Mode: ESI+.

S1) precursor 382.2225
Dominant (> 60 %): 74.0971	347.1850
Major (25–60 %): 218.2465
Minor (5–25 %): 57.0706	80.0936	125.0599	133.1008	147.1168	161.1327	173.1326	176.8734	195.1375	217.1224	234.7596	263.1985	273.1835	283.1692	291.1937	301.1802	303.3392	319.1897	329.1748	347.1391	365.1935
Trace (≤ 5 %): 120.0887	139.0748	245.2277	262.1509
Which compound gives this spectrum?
The ion is C20H32NO6+. RT 7.5 min.

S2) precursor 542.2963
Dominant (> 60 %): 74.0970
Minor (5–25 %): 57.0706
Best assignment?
Low-mass fragments fit 74.0970 C4H12N+. Formula candidates: C27H44NO10+ (49% of fragment height). RT 7.5 min.

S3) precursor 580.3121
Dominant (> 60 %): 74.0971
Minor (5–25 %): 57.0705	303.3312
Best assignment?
Low-mass fragments fit 74.0971 C4H12N+, 57.0705 C4H9+. Formula candidates: C30H46NO10+ (64% of fragment height). RT 7.6 min.

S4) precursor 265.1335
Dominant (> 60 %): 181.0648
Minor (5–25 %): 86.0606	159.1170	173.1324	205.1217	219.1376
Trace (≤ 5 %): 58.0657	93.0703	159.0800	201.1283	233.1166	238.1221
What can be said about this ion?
C17H17N2O+; most likely C17H16N2O as [M+H]+. No structure assigned. RT 7.7 min.
Structure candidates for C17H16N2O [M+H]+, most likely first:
- N-(2-cyanopropan-2-yl)-4-phenylbenzamide, CC(C)(C#N)NC(=O)c1ccc(-c2ccccc2)cc1 18%
- something else 82%
Assigned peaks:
- 181.0648 C13H9O+
- 159.0800 C11H11O+
- 93.0703 C7H9+
- 86.0606 C4H8NO+
- 58.0657 C3H8N+

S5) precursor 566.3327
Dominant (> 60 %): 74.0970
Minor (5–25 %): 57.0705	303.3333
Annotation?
Low-mass fragments fit 74.0970 C4H12N+, 57.0705 C4H9+. Formula candidates: C30H48NO9+ (67% of fragment height). RT 8.0 min.

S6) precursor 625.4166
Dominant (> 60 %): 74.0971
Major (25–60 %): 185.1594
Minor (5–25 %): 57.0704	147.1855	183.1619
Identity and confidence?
Low-mass fragments fit 74.0971 C4H12N+, 57.0704 C4H9+. RT 8.1 min.

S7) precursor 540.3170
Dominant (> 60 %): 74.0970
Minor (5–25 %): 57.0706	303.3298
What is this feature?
Best ion formula, uncertain: C28H46NO9+. This ion alone may not settle the call. RT 8.1 min.
Assigned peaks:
- 74.0970 C4H12N+
- 57.0706 C4H9+

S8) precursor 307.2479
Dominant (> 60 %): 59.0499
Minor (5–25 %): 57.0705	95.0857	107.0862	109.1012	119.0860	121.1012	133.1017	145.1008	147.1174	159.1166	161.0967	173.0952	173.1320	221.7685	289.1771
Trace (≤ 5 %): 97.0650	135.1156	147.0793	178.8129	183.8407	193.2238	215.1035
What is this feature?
C16H35O5+; most likely C16H34O5 as [M+H]+. No structure assigned. RT 8.2 min.
Structure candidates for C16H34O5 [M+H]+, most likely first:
- CCCCOCC(C)OCC(C)OCC(C)OCC(C)O 24%
- 2-[2-[2-(2-butoxypropoxy)propoxy]propoxy]propan-1-ol, CCCCOC(C)COC(C)COC(C)COC(C)CO 4%
- CC(C)COC(C)COC(C)COC(C)COC(C)CO 3%
- something else 69%
Assigned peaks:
- 159.1166 C12H15+
- 147.1174 C11H15+
- 145.1008 C11H13+
- 133.1017 C10H13+
- 121.1012 C9H13+
- 119.0860 C9H11+
- 109.1012 C8H13+
- 107.0862 C8H11+
- 97.0650 C6H9O+
- 95.0857 C7H11+
- 59.0499 C3H7O+
- 57.0705 C4H9+

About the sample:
Source given for the study: environmental samples
Acquired on: Q Exactive
Method: LC-MS/MS positive mode, Q Exactive
Material: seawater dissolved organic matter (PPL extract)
Setting: CTD cast seawater
Study: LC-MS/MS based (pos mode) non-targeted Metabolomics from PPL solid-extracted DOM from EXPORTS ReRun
Tags: dom, EXPORTS, Marine Metabolomics
